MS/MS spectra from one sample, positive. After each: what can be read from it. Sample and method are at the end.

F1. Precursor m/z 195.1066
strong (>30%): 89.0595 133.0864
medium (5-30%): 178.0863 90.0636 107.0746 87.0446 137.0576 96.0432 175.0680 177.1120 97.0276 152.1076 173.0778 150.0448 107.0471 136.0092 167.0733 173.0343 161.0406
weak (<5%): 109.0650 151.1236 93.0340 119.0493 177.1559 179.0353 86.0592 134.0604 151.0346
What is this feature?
Fragments with one fitting formula: 133.0864 C6H13O3+, 89.0595 C4H9O2+. Often a marker: 133.0864 (polyethylene glycol unit), 89.0595 (polyethylene glycol unit); isomers are possible. Retention 0.6 min.

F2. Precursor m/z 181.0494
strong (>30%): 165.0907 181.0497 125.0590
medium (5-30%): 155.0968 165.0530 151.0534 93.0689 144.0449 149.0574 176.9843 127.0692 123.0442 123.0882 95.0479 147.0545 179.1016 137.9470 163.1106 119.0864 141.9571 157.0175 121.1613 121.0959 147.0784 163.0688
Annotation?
Best ion formula, uncertain: C9H9O4+. Retention 1.5 min.

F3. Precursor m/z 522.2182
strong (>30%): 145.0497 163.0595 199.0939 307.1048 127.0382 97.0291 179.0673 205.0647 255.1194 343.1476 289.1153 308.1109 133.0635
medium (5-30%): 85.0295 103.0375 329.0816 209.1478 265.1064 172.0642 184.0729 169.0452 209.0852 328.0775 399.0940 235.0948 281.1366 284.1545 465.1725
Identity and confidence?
Best ion formula, uncertain: C22H36NO13+. Another ion of the same compound would help confirm this. Retention 2.2 min.

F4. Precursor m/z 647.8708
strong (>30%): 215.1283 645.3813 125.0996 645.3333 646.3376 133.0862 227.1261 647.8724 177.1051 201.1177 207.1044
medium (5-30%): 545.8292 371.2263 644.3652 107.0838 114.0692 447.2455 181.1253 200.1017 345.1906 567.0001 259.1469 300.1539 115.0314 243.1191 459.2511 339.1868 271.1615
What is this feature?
Fragments with one fitting formula: 133.0862 C6H13O3+. Often a marker: 133.0862 (polyethylene glycol unit); isomers are possible. Retention 4.5 min.

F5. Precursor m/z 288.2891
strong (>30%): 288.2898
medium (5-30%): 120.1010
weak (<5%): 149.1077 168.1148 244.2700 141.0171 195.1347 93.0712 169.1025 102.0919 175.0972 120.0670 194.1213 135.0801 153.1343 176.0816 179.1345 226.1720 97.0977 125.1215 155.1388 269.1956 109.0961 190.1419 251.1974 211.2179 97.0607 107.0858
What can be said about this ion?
Best ion formula, uncertain: C17H38NO2+. Retention 4.6 min.

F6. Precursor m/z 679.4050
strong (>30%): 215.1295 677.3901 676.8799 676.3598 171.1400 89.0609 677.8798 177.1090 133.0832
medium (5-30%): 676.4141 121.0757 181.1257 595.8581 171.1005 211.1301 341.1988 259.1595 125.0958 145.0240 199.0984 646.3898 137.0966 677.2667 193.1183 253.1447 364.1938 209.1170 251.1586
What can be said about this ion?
Fragments with one fitting formula: 137.0966 C9H13O+, 125.0958 C8H13O+, 121.0757 C7H9N2+. Retention 4.6 min.

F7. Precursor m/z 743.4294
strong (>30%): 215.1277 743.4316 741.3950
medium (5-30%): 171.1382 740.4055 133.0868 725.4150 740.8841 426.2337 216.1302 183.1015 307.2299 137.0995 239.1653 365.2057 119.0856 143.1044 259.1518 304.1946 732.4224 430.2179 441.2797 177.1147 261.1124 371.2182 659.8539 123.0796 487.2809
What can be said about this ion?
Fragments with one fitting formula: 171.1382 C10H19O2+, 119.0856 C9H11+. Retention 4.7 min.

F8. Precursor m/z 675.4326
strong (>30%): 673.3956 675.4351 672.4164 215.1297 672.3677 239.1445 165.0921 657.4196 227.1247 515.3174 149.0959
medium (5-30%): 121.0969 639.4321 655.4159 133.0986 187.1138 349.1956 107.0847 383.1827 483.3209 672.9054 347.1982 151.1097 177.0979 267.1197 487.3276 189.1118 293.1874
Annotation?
Neutral losses: H2O to 657.4196. Fragments with one fitting formula: 149.0959 C10H13O+, 121.0969 C4H13N2O2+, 107.0847 C8H11+. Retention 5.6 min.

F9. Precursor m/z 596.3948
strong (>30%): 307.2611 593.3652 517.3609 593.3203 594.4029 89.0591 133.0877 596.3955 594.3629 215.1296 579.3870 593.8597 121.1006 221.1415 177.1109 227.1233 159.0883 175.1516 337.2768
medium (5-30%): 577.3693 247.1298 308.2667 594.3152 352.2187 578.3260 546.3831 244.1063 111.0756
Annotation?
Fragments with one fitting formula: 121.1006 C9H13+, 89.0591 C4H9O2+. Often a marker: 89.0591 (polyethylene glycol unit); isomers are possible. Retention 5.7 min.

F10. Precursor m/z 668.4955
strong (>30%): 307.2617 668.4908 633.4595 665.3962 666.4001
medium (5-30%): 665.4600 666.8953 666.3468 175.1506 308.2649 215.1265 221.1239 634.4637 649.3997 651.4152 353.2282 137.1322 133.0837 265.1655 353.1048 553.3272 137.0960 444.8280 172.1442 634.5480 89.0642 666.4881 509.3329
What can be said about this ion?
Neutral losses: H2O + NH3 to 633.4595. Fragments with one fitting formula: 172.1442 C8H18N3O+, 137.1322 C10H17+, 137.0960 C9H13O+. Retention 6.1 min.

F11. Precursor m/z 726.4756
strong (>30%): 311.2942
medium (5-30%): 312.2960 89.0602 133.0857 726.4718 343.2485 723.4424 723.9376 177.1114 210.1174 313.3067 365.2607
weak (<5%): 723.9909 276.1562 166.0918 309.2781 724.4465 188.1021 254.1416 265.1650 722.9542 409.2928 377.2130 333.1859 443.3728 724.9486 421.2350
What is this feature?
Fragments with one fitting formula: 133.0857 C6H13O3+, 89.0602 C4H9O2+. Often a marker: 89.0602 (polyethylene glycol unit); isomers are possible. Retention 7.6 min.

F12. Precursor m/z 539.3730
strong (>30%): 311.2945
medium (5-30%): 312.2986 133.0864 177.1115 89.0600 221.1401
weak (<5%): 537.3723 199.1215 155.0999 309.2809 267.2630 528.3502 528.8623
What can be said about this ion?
Fragments with one fitting formula: 133.0864 C6H13O3+, 89.0600 C4H9O2+. Retention 7.7 min.

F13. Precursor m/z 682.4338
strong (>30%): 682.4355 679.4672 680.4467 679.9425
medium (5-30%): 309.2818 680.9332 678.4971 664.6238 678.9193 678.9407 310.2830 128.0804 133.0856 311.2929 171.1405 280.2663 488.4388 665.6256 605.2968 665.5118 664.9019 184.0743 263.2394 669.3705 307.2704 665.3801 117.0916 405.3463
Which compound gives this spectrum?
Fragments with one fitting formula: 133.0856 C6H13O3+, 117.0916 C6H13O2+. Often a marker: 133.0856 (polyethylene glycol unit); isomers are possible. Retention 8.3 min.

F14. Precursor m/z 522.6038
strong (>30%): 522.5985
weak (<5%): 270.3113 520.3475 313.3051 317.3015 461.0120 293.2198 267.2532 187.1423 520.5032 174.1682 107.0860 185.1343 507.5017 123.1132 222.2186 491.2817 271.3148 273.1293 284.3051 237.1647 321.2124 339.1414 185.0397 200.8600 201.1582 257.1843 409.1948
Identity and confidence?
Fragments with one fitting formula: 107.0860 C8H11+. Retention 8.6 min.
